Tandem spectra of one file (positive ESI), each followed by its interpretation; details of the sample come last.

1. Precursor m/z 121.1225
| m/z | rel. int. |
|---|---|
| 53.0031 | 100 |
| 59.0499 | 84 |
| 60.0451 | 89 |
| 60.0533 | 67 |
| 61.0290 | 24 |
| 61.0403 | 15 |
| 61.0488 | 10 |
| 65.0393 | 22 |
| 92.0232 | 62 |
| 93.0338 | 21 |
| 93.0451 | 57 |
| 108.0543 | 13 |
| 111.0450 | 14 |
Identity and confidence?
Not annotated. tR 10.5 min.

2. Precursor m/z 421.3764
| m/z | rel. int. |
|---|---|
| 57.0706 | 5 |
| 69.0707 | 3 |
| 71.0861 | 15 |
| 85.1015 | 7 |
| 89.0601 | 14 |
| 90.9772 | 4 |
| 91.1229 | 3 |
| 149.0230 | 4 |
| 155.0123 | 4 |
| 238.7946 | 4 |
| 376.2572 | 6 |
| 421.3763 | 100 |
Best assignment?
Low-mass fragments fit 89.0601 C4H9O2+, 85.1015 C6H13+, 71.0861 C5H11+, 57.0706 C4H9+. Often a marker: 89.0601 (polyethylene glycol unit); isomers are possible. tR 10.5 min.

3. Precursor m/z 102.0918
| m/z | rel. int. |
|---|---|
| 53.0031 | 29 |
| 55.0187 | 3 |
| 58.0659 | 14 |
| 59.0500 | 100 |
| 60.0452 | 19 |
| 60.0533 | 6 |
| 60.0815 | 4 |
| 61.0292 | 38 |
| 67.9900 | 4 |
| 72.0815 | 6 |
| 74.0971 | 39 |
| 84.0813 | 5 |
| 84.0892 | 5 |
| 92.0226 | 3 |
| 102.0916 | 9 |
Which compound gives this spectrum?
Best ion formula, uncertain: C5H12NO+. tR 10.6 min.
Peaks:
m/z 58.0659 C3H8N+ (loss of C2H4O)
m/z 59.0500 C3H7O+ (loss of C2H5N)
m/z 60.0452 C2H6NO+ (loss of C3H6)
m/z 72.0815 C4H10N+ (loss of CH2O)
m/z 74.0971 C4H12N+ (loss of CO)
m/z 84.0813 C5H10N+ (loss of H2O)
m/z 102.0916 precursor

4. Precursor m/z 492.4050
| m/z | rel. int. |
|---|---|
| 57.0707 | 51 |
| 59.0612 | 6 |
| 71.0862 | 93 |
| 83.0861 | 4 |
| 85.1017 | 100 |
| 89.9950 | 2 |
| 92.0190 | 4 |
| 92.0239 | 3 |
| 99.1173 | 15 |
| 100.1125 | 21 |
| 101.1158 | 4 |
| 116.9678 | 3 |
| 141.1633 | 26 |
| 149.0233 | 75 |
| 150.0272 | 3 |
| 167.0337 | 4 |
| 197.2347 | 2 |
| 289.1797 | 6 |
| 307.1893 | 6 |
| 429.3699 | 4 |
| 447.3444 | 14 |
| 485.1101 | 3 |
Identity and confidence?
Best ion formula, uncertain: C30H54NO4+. Likely class: Benzene and substituted derivatives. tR 10.6 min.
Peaks:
m/z 57.0707 C4H9+
m/z 71.0862 C5H11+
m/z 85.1017 C6H13+
m/z 99.1173 C7H15+
m/z 141.1633 C10H21+
m/z 149.0233 C8H5O3+
m/z 167.0337 C8H7O4+

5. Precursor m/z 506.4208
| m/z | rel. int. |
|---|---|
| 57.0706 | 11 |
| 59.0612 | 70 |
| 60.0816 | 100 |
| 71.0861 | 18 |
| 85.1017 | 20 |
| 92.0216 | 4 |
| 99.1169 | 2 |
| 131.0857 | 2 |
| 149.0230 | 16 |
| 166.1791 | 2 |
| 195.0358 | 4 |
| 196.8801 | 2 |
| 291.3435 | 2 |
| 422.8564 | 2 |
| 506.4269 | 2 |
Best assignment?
Best ion formula, uncertain: C31H56NO4+. This spectrum alone may not be enough to confirm it. tR 10.5 min.
Peaks:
m/z 57.0706 C4H9+
m/z 71.0861 C5H11+
m/z 85.1017 C6H13+
m/z 149.0230 C8H5O3+
m/z 506.4269 precursor

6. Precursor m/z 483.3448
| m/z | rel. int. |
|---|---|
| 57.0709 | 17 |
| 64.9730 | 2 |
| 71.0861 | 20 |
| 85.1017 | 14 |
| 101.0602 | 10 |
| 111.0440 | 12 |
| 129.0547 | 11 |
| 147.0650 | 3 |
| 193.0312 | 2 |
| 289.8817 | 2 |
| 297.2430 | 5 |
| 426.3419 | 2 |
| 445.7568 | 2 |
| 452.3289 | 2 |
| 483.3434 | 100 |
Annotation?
Likely formula C29H48O4 ([M+Na]+, ion C29H48NaO4+). Likely class: Benzene and substituted derivatives. This ion alone may not settle the call. tR 10.6 min.
Peaks:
m/z 57.0709 C4H9+
m/z 71.0861 C5H11+
m/z 85.1017 C6H13+
m/z 101.0602 C5H9O2+
m/z 111.0440 C6H7O2+
m/z 129.0547 C6H9O3+
m/z 147.0650 C6H11O4+
m/z 297.2430 C18H33O3+
m/z 452.3289 C28H45NaO3+•
m/z 483.3434 precursor

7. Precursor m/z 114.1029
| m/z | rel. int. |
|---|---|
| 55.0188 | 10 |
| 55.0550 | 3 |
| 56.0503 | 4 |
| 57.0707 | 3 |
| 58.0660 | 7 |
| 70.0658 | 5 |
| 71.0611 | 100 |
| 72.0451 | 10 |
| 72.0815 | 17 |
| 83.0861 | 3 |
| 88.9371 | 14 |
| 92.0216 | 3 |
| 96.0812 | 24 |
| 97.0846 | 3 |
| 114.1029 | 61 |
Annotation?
Likely formula C5H11N3 ([M+H]+, ion C5H12N3+). tR 10.6 min.
Peaks:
m/z 56.0503 C3H6N+ (loss of C2H6N2)
m/z 58.0660 C3H8N+ (loss of C2H4N2)
m/z 70.0658 C4H8N+ (loss of CH4N2)
m/z 71.0611 C3H7N2+ (loss of C2H5N)
m/z 72.0815 C4H10N+ (loss of CH2N2)
m/z 114.1029 precursor

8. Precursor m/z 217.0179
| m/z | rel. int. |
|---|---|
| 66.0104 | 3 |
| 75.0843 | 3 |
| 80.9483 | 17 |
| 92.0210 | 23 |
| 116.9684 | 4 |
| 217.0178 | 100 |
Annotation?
Reads as inorganic or metal-containing ion. A better scan would help confirm this. tR 10.5 min.

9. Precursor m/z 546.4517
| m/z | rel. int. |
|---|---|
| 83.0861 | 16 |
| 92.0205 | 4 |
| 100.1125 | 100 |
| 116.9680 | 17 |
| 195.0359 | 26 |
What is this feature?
Candidate ion formulas, none certain: C34H60NO4+ (49% of fragment height). Under C34H60NO4+: main product ions: 100.1125 C6H14N+, 83.0861 C6H11+. tR 10.5 min.

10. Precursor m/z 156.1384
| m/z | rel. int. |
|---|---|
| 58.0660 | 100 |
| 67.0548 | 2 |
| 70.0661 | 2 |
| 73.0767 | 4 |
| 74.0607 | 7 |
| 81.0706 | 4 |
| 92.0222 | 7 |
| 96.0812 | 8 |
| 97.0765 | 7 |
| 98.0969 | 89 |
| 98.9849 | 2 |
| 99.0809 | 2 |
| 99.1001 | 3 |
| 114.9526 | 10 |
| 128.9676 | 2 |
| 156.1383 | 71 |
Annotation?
Tentatively Triacetonamine, CC1(C)CC(=O)CC(C)(C)N1 (C9H17NO, [M+H]+). tR 10.6 min.
Ranked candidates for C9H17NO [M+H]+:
Triacetonamine, CC1(C)CC(=O)CC(C)(C)N1 66%
something else 34%
Peaks:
m/z 58.0660 C3H8N+ (loss of C6H10O)
m/z 74.0607 C3H8NO+ (loss of C6H10)
m/z 96.0812 C6H10N+ (loss of C3H8O)
m/z 98.0969 C6H12N+ (loss of C3H6O)
m/z 156.1383 precursor

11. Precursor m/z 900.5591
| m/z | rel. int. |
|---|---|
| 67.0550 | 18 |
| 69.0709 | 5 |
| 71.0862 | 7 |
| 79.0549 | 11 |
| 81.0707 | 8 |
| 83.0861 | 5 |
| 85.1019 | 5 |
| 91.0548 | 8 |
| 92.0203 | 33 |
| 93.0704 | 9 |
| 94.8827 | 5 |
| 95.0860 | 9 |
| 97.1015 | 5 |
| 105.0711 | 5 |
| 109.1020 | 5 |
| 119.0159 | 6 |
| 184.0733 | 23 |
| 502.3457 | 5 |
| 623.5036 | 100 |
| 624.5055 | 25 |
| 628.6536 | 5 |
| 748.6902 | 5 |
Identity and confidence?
Best ion formula, uncertain: C47H83NO13P+. Likely class: Glycerophospholipids. tR 10.6 min.
Peaks:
m/z 67.0550 C5H7+
m/z 69.0709 C5H9+
m/z 71.0862 C5H11+
m/z 79.0549 C6H7+
m/z 81.0707 C6H9+
m/z 83.0861 C6H11+
m/z 85.1019 C6H13+
m/z 91.0548 C7H7+
m/z 93.0704 C7H9+
m/z 95.0860 C7H11+
m/z 97.1015 C7H13+
m/z 105.0711 C8H9+
m/z 109.1020 C8H13+
m/z 184.0733 C5H15NO4P+
m/z 502.3457 C30H49NO3P+

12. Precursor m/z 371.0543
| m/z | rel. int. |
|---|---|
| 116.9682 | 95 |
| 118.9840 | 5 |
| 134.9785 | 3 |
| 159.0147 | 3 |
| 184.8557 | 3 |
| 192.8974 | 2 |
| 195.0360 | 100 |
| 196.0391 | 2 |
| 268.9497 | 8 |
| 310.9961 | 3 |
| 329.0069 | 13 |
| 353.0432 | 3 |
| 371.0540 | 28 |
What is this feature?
Reads as metal adduct ion. tR 10.6 min.

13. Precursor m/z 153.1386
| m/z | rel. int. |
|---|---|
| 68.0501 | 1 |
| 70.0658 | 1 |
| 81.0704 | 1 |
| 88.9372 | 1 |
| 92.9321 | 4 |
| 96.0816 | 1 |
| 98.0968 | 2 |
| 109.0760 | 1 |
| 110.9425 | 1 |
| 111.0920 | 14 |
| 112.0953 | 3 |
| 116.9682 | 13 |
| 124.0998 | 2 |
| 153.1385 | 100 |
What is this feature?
Ion formula C9H17N2+; adduct and structure open. tR 10.7 min.

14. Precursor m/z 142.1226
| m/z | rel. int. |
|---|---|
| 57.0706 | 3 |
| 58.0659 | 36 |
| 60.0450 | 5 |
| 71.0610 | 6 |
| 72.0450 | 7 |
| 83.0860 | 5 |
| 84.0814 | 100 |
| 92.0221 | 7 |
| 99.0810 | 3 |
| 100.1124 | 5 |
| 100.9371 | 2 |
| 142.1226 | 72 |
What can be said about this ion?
Likely formula C8H15NO ([M+H]+, ion C8H16NO+). tR 10.7 min.
Peaks:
m/z 58.0659 C3H8N+ (loss of C5H8O)
m/z 60.0450 C2H6NO+ (loss of C6H10)
m/z 72.0450 C3H6NO+ (loss of C5H10)
m/z 83.0860 C6H11+ (loss of C2H5NO)
m/z 84.0814 C5H10N+ (loss of C3H6O)
m/z 100.1124 C6H14N+ (loss of C2H2O)
m/z 142.1226 precursor

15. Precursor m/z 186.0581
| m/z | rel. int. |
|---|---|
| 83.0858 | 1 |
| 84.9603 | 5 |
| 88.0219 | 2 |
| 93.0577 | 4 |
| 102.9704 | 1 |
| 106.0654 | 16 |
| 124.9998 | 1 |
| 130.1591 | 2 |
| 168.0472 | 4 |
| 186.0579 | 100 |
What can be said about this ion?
Best ion formula, uncertain: C8H12NO2S+. tR 10.6 min.
Peaks:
m/z 88.0219 C3H6NS+ (loss of C5H6O2)
m/z 93.0577 C6H7N+•
m/z 106.0654 C7H8N+ (loss of CH4O2S)
m/z 186.0579 precursor

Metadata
Sample origin: Homo sapiens
Acquired on: Q-Exactive MS
Study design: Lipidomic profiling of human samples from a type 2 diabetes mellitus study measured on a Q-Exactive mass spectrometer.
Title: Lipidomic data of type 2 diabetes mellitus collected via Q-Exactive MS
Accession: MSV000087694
